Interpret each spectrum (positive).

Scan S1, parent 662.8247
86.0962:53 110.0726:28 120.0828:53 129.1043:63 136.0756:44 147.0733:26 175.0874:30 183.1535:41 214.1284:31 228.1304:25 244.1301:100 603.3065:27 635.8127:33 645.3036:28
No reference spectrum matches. No confident formula. Precursor loses HCN to 635.8127. By mass alone: 86.0962 C5H12N+. Commonly read as 86.0962 (leucine or isoleucine immonium), though other structures fit. Retention time: 3.0 min.

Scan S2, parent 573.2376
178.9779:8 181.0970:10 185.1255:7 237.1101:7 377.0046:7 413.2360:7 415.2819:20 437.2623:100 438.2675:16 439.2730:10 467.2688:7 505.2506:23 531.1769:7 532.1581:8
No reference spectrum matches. No confident formula. Retention time: 6.0 min.

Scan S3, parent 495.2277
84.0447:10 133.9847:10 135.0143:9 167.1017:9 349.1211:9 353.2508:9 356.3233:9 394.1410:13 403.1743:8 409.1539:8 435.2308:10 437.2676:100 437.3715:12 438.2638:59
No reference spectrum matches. No confident formula. By mass alone: 84.0447 C4H6NO+. Retention time: 6.0 min.

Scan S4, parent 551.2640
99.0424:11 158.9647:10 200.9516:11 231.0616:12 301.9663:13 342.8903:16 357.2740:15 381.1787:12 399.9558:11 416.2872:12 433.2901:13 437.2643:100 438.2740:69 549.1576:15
Best ion formula, uncertain: C30H40NaO8+. A better scan would help confirm this. Retention time: 6.0 min.

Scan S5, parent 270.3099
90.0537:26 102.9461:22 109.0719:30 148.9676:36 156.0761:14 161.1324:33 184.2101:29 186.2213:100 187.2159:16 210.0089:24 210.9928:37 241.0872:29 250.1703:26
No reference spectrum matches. No confident formula. Retention time: 6.2 min.

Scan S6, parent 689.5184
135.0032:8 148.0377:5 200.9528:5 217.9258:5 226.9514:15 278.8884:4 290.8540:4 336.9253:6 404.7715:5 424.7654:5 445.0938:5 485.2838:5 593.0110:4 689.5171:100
Reads as inorganic or metal-containing ion. Estimated probability 0.65. Retention time: 6.3 min.

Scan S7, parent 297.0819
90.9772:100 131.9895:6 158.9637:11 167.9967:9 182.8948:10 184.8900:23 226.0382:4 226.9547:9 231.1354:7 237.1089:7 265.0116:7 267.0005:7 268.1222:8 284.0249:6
Reads as inorganic or metal-containing ion. Estimated probability 0.80. Retention time: 6.8 min.

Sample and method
Source given for the study: multiple bacteria species
Acquired on: maXis
Medium: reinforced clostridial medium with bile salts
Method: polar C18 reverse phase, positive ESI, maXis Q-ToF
Material: bacterial culture
Extract: methanol
Time: 72 h anaerobic incubation
Strain: Coprobacillus sp. D6 (29_1)
Dataset: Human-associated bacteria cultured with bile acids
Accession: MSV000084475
